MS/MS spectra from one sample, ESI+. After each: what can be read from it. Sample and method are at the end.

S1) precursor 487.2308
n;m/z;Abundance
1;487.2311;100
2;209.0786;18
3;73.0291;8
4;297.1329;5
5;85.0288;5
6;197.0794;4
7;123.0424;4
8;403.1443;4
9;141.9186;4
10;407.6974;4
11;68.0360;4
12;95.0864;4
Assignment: Best ion formula, uncertain: C25H36NaO8+. Eluted at 16.1 min.
Peaks: 487.2311 C25H36NaO8+ (precursor); 297.1329 C13H22NaO6+; 209.0786 C9H14NaO4+; 197.0794 C8H14NaO4+; 123.0424 C5H8NaO2+; 95.0864 C7H11+; 85.0288 C4H5O2+; 73.0291 C3H5O2+

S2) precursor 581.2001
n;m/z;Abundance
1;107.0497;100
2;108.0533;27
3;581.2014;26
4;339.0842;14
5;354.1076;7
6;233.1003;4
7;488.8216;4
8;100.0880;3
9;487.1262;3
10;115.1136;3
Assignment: C29H34NaO11+; most likely C29H34O11 as [M+Na]+. No structure assigned. This scan alone may not settle the call. Eluted at 16.1 min.
Peaks: 581.2014 C29H34NaO11+ (precursor); 233.1003 C8H18NaO6+; 107.0497 C7H7O+

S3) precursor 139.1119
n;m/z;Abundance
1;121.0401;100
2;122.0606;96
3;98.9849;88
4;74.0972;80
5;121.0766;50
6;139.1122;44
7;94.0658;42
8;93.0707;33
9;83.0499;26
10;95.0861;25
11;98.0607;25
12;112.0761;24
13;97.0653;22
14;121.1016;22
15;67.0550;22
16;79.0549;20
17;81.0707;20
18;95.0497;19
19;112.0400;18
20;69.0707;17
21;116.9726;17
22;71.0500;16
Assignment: C9H15O+; most likely C9H14O as [M+H]+. No structure assigned. Much of the strong signal is not assigned to this ion. Eluted at 16.2 min.

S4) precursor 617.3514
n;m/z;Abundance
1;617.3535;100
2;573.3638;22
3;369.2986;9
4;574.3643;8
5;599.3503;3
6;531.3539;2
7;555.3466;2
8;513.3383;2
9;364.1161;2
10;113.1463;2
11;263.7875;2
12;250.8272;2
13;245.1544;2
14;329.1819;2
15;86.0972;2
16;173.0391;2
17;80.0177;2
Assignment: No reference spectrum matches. Formula: undetermined. Neutral losses: CO2 to 573.3638, C3H2O3 to 531.3539. Low-mass fragments fit 86.0972 C5H12N+. Eluted at 16.2 min.

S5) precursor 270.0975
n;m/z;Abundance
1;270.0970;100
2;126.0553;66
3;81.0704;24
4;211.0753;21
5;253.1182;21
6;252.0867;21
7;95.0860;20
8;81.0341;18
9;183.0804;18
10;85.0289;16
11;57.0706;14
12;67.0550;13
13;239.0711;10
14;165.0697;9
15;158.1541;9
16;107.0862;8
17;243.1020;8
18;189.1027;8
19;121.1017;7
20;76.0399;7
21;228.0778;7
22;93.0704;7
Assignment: Best ion formula, uncertain: C12H16NO6+. Eluted at 16.2 min.
Peaks: 270.0970 C12H16NO6+ (precursor); 126.0553 C6H8NO2+; 121.1017 C9H13+; 107.0862 C8H11+; 95.0860 C7H11+; 93.0704 C7H9+; 85.0289 C4H5O2+; 81.0704 C6H9+; 81.0341 C5H5O+; 76.0399 C2H6NO2+; 67.0550 C5H7+; 57.0706 C4H9+

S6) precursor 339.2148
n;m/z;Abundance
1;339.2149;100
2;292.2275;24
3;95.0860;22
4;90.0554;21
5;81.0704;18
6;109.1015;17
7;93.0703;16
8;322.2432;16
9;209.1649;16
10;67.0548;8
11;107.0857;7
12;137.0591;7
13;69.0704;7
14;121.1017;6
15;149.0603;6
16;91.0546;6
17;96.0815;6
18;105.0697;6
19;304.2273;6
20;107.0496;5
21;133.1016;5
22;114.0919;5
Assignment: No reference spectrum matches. Formula: undetermined. Low-mass fragments fit 133.1016 C10H13+, 121.1017 C9H13+, 114.0919 C6H12NO+, 109.1015 C8H13+, 107.0857 C8H11+, 107.0496 C7H7O+, 96.0815 C6H10N+, 95.0860 C7H11+, 93.0703 C7H9+, 91.0546 C7H7+, 90.0554 C3H8NO2+, 81.0704 C6H9+, 69.0704 C5H9+, 67.0548 C5H7+. Possible markers: 91.0546 (benzyl or tropylium). Eluted at 16.2 min.

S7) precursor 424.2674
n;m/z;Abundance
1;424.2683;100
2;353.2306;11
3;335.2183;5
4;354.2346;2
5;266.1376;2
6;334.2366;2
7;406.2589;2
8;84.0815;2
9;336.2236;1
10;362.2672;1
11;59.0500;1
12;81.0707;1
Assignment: C21H39NNaO6+; most likely C21H39NO6 as [M+Na]+. No structure assigned. Eluted at 16.2 min.
Peaks: 424.2683 C21H39NNaO6+ (precursor); 406.2589 C21H37NNaO5+; 362.2672 C20H37NNaO3+; 353.2306 C18H34NaO5+; 334.2366 C18H33NNaO3+; 266.1376 C12H21NNaO4+; 84.0815 C5H10N+; 81.0707 C6H9+; 59.0500 C3H7O+

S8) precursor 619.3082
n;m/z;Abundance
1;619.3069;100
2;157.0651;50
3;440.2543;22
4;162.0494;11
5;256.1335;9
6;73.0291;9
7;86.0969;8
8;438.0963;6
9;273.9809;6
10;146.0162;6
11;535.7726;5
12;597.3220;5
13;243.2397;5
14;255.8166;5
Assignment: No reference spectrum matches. Formula: undetermined. Low-mass fragments fit 157.0651 C11H9O+, 86.0969 C5H12N+, 73.0291 C3H5O2+. Possible markers: 86.0969 (leucine or isoleucine immonium). Eluted at 16.3 min.

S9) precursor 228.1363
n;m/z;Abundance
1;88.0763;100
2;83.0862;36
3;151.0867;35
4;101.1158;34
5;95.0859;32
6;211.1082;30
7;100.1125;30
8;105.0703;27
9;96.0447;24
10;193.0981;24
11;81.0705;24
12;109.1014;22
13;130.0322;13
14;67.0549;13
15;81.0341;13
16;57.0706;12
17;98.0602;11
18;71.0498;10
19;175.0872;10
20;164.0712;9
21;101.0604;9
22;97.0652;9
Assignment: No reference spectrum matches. Formula: undetermined. Low-mass fragments fit 109.1014 C8H13+, 105.0703 C8H9+, 101.0604 C5H9O2+, 100.1125 C6H14N+, 98.0602 C5H8NO+, 97.0652 C6H9O+, 96.0447 C5H6NO+, 95.0859 C7H11+, 88.0763 C4H10NO+, 83.0862 C6H11+, 81.0705 C6H9+, 81.0341 C5H5O+, 71.0498 C4H7O+, 67.0549 C5H7+. Eluted at 16.3 min.

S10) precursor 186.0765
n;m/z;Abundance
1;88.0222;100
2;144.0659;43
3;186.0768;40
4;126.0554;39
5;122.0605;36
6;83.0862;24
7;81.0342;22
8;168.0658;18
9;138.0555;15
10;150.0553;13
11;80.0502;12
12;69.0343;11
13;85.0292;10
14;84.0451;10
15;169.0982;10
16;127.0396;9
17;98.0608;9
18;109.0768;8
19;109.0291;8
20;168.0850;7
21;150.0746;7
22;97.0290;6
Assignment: Composition C8H12NO4+; not identified further. Eluted at 16.3 min.
Peaks: 186.0768 C8H12NO4+ (precursor); 168.0658 C8H10NO3+; 150.0553 C8H8NO2+; 144.0659 C6H10NO3+; 138.0555 C7H8NO2+; 127.0396 C6H7O3+; 126.0554 C6H8NO2+; 122.0605 C7H8NO+; 109.0291 C6H5O2+; 98.0608 C5H8NO+; 97.0290 C5H5O2+; 85.0292 C4H5O2+; 84.0451 C4H6NO+; 83.0862 C6H11+; 81.0342 C5H5O+; 80.0502 C5H6N+; 69.0343 C4H5O+
Candidates, with the chance of each: N-Acetyl-D-Mannosamine, CC(=O)NC(C=O)C(O)C(O)C(O)CO as [M+H-2H2O]+ 0.21; 2-Acetamidoglucal, CC(=O)NC1=COC(CO)C(O)C1O as [M+H-H2O]+ 0.06; CC(=O)NC1C2OCC(O2)C(O)C1O as [M+H-H2O]+ 0.04; other 0.69

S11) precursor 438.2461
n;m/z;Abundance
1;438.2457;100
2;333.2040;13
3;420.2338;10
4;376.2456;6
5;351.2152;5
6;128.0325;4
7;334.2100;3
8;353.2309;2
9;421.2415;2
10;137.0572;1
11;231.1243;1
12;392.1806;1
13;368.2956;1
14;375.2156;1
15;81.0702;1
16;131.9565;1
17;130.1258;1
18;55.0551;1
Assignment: C21H37NNaO7+; most likely C21H37NO7 as [M+Na]+. No structure assigned. Eluted at 16.3 min.

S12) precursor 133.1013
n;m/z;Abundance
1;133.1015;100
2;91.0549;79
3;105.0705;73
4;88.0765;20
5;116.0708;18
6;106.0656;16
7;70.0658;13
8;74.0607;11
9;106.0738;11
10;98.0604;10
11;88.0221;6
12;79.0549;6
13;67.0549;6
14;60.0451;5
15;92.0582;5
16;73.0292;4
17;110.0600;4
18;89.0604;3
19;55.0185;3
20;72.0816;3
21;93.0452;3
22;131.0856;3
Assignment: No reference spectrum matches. Formula: undetermined. Neutral losses: C2H4 to 105.0705, C3H6 to 91.0549. Low-mass fragments fit 105.0705 C8H9+, 91.0549 C7H7+, 79.0549 C6H7+, 67.0549 C5H7+. Possible markers: 91.0549 (benzyl or tropylium). Eluted at 16.3 min.

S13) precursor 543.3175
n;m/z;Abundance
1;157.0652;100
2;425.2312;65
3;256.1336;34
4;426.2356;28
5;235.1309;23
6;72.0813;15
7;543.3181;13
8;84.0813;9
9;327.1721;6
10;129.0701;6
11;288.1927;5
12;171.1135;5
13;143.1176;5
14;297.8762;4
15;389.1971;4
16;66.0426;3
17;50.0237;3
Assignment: C29H43N4O6+; most likely C29H42N4O6 as [M+H]+. No structure assigned. Eluted at 16.3 min.
Peaks: 543.3181 C29H43N4O6+ (precursor); 389.1971 C22H29O6+; 327.1721 C19H23N2O3+; 288.1927 C13H26N3O4+; 256.1336 C16H18NO2+; 171.1135 C8H15N2O2+; 157.0652 C11H9O+; 143.1176 C7H15N2O+; 129.0701 C10H9+; 84.0813 C5H10N+; 72.0813 C4H10N+
Candidates for C29H42N4O6 [M+H]+, with the chance of each: Arthroamide, CC1NC(=O)C(C(C)C)NC(=O)CC(C=Cc2ccccc2)OC(=O)C(C(C)C)NC(=O)C(C(C)C)NC1=O 0.17; CC(NC(=O)C(NC(=O)C=CC=Cc1ccccc1)C(C)C)C(=O)NC(C(=O)NC(C(=O)O)C(C)C)C(C)C (in silico) 0.08; other 0.75

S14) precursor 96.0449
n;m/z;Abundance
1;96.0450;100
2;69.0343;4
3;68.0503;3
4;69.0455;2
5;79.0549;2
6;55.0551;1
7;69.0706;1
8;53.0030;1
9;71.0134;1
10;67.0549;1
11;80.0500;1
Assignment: Best ion formula, uncertain: C5H6NO+. Eluted at 16.4 min.

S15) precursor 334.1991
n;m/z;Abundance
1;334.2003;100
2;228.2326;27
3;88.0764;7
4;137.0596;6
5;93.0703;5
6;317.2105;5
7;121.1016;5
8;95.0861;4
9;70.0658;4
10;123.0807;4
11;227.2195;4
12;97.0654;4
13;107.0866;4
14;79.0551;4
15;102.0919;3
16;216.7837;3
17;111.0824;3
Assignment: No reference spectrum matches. Formula: undetermined. Low-mass fragments fit 123.0807 C8H11O+, 121.1016 C9H13+, 102.0919 C5H12NO+, 97.0654 C6H9O+, 95.0861 C7H11+, 93.0703 C7H9+, 88.0764 C4H10NO+, 70.0658 C4H8N+. Possible markers: 70.0658 (proline immonium). Eluted at 16.4 min.

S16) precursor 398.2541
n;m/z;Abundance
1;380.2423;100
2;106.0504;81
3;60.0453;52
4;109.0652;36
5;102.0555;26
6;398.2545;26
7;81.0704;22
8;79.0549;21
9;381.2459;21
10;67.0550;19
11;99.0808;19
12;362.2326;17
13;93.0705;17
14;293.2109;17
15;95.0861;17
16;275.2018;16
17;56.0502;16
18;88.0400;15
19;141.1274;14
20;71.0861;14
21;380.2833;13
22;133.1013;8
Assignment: C21H36NO6+; most likely C21H35NO6 as [M+H]+. No structure assigned. Eluted at 16.4 min.
Peaks: 398.2545 C21H36NO6+ (precursor); 275.2018 C18H27O2+; 141.1274 C9H17O+; 133.1013 C10H13+; 109.0652 C7H9O+; 106.0504 C3H8NO3+; 102.0555 C4H8NO2+; 99.0808 C6H11O+; 95.0861 C7H11+; 93.0705 C7H9+; 88.0400 C3H6NO2+; 81.0704 C6H9+; 79.0549 C6H7+; 71.0861 C5H11+; 67.0550 C5H7+; 60.0453 C2H6NO+; 56.0502 C3H6N+

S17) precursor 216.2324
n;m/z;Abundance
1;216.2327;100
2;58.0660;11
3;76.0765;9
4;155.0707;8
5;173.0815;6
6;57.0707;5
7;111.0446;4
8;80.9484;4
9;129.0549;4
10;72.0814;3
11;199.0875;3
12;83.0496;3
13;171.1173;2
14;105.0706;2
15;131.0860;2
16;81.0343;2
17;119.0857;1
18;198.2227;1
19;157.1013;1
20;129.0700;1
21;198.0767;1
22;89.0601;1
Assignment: C13H30NO+; most likely C13H29NO as [M+H]+. No structure assigned. Eluted at 16.4 min.

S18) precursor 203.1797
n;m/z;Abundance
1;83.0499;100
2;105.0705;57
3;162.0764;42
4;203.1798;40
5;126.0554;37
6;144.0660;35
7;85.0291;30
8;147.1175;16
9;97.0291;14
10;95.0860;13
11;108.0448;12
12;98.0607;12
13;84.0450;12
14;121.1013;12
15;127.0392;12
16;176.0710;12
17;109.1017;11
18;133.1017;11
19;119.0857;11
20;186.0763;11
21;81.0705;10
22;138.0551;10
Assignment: Composition C15H23+; not identified further. Much of the strong signal is not assigned to this ion. Eluted at 16.4 min.

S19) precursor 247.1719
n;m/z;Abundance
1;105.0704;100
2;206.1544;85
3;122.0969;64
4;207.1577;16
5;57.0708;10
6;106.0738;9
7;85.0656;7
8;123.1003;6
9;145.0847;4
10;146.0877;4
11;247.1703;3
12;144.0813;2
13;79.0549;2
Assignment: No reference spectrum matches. Formula: undetermined. Low-mass fragments fit 85.0656 C5H9O+. Eluted at 16.4 min.

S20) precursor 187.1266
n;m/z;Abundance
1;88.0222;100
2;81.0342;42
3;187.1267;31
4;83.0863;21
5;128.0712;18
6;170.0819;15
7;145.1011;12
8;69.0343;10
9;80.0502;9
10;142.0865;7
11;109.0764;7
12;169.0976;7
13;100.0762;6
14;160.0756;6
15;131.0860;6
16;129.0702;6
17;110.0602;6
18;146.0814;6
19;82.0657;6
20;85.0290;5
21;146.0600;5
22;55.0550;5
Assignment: [M+H]+ of C9H18N2S; a weak lead is 3-cyclohexyl-1,1-dimethylthiourea, CN(C)C(=S)NC1CCCCC1 or something close to it. Eluted at 16.5 min.
Peaks: 187.1267 C9H19N2S+ (precursor); 109.0764 C6H9N2+; 88.0222 C3H6NS+; 83.0863 C6H11+; 82.0657 C5H8N+; 80.0502 C5H6N+; 55.0550 C4H7+
Candidates for C9H18N2S [M+H]+, with the chance of each: 3-cyclohexyl-1,1-dimethylthiourea, CN(C)C(=S)NC1CCCCC1 0.34; other 0.66

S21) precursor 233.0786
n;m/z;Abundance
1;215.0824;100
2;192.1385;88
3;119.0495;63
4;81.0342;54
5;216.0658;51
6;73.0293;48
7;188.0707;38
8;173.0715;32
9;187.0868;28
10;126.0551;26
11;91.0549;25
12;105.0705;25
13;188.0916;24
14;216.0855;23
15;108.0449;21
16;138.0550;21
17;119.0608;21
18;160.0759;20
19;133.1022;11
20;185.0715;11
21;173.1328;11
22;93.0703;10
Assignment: Best ion formula, uncertain: C11H14NaO4+. The call may need more than this one scan. Much of the strong signal is not assigned to this ion. Eluted at 16.5 min.

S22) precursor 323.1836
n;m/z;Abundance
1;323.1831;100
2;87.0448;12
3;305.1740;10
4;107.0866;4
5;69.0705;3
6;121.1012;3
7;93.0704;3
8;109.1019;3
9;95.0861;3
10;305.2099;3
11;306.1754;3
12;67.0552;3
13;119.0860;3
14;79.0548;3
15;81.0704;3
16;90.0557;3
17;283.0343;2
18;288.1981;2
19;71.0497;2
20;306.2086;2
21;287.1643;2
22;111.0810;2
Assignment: Best ion formula, uncertain: C16H28NaO5+. This ion alone may not settle the call. Eluted at 16.5 min.
Peaks: 323.1831 C16H28NaO5+ (precursor); 305.1740 C16H26NaO4+; 121.1012 C9H13+; 119.0860 C9H11+; 111.0810 C7H11O+; 109.1019 C8H13+; 107.0866 C8H11+; 95.0861 C7H11+; 93.0704 C7H9+; 87.0448 C4H7O2+; 81.0704 C6H9+; 79.0548 C6H7+; 71.0497 C4H7O+; 69.0705 C5H9+; 67.0552 C5H7+

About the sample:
Organism: Cyrtopodium glutiniferum
Acquired on: Q Exactive Plus
Preparation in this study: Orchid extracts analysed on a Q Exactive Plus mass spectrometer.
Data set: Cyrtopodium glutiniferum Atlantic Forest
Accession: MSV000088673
